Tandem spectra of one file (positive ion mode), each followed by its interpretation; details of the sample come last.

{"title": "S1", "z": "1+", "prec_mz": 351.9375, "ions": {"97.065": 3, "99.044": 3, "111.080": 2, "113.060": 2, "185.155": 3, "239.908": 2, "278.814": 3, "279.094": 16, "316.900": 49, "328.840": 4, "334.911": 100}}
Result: Reads as inorganic or metal-containing ion. (p = 0.80). RT = 142 s

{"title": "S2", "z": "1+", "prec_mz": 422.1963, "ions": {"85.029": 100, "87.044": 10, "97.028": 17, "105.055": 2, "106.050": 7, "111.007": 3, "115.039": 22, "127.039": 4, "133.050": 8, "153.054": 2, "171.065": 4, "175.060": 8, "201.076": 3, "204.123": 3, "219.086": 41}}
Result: Fragments with one fitting formula: 133.050 C5H9O4+, 115.039 C5H7O3+, 106.050 C3H8NO3+, 97.028 C5H5O2+, 87.044 C4H7O2+, 85.029 C4H5O2+. Ranked ion formulas (unconfirmed): C17H32N3O7S+, score 0.28. RT = 142 s

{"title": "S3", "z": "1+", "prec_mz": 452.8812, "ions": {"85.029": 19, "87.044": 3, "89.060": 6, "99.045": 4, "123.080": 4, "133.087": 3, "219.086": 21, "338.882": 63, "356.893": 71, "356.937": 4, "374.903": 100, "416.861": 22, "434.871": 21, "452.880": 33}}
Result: Reads as inorganic or metal-containing ion. (p = 0.80). RT = 141 s

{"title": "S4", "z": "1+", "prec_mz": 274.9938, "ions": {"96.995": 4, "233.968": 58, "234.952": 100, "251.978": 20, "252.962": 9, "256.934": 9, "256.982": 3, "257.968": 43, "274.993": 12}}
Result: Reads as inorganic or metal-containing ion. (p = 0.80). RT = 143 s

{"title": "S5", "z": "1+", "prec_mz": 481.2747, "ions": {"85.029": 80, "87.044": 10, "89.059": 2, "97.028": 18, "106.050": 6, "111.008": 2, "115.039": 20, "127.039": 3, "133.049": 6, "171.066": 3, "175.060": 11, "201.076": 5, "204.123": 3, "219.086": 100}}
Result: Fragments with one fitting formula: 133.049 C5H9O4+, 115.039 C5H7O3+, 106.050 C3H8NO3+, 97.028 C5H5O2+, 87.044 C4H7O2+, 85.029 C4H5O2+. RT = 141 s

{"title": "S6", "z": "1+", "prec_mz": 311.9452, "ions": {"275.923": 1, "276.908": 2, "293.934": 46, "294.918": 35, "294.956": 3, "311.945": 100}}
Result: Reads as inorganic or metal-containing ion. (p = 0.80). RT = 145 s

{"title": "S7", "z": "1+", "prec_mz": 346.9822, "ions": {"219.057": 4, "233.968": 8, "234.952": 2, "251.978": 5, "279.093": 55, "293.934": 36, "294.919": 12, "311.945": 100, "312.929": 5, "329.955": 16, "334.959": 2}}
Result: Reads as inorganic or metal-containing ion. (p = 0.80). RT = 142 s

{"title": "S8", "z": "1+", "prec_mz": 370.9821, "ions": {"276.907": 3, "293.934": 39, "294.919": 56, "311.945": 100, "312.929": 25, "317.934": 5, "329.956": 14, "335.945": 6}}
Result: Reads as inorganic or metal-containing ion. (p = 0.80). RT = 146 s

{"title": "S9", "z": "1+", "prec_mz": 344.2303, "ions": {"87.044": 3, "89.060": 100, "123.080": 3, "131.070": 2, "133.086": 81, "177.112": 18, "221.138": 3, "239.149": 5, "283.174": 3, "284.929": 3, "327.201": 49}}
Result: Fragments with one fitting formula: 133.086 C6H13O3+, 89.060 C4H9O2+. Often a marker: 133.086 (polyethylene glycol unit), 89.060 (polyethylene glycol unit); isomers are possible. RT = 145 s

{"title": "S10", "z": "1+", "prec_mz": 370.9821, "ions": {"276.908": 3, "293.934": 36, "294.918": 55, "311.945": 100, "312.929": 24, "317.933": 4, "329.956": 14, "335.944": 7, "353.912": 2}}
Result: Reads as inorganic or metal-containing ion. (p = 0.80). RT = 140 s

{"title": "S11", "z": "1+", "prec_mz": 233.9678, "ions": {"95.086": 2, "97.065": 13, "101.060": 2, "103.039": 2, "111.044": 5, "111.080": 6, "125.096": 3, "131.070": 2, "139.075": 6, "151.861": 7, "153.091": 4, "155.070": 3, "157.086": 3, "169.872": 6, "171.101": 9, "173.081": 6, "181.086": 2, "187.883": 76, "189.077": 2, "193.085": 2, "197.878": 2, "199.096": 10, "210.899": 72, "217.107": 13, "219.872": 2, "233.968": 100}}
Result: No annotation. RT = 143 s

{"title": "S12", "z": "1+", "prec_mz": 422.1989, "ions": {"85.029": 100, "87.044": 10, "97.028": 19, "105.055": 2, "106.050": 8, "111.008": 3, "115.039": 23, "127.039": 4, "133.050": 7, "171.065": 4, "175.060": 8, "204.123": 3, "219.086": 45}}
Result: Fragments with one fitting formula: 133.050 C5H9O4+, 115.039 C5H7O3+, 106.050 C3H8NO3+, 97.028 C5H5O2+, 87.044 C4H7O2+, 85.029 C4H5O2+. RT = 145 s

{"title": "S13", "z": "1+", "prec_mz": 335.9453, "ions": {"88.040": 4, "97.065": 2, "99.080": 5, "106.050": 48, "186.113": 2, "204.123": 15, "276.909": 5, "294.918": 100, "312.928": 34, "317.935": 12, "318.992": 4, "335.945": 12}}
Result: Reads as inorganic or metal-containing ion. (p = 0.80). RT = 144 s

{"title": "S14", "z": "1+", "prec_mz": 444.1842, "ions": {"85.028": [40, "C4H5O2+"], "87.044": [5, "C4H7O2+"], "97.028": [5, "C5H5O2+"], "111.008": 2, "115.039": [6, "C5H7O3+"], "127.039": 3, "128.032": [9, "C3H7NNaO3+"], "133.049": 2, "175.060": 2, "197.042": [6, "C7H10NaO5+"], "208.094": [28, "C9H15NNaO3+"], "219.086": [3, "C9H15O6+"], "223.057": 2, "226.105": [70, "C9H17NNaO4+"], "241.068": [22, "C9H14NaO6+"], "259.079": [49, "C9H16NaO7+ (C9H15NO3 lost)"], "346.111": [15, "C12H21NNaO9+ (C6H10O lost)"], "444.184": [100, "precursor"]}}
Result: C18H31NNaO10+; most likely C18H31NO10 as [M+Na]+. No structure assigned. (p = 0.78). RT = 143 s

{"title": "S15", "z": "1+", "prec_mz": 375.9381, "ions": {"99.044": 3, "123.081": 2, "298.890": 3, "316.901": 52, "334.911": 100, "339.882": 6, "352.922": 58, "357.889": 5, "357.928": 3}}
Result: Reads as inorganic or metal-containing ion. (p = 0.80). RT = 144 s

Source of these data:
Acquired on: Q Exactive
Study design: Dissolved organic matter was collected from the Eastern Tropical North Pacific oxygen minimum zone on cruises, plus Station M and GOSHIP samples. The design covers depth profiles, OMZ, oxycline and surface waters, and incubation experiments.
This injection: run type: pooled QC; method: C18 reverse phase, Q Exactive, positive ESI
Study: Lab ETNP 2017 and 2018
Keywords: DOM, marine metabolomes
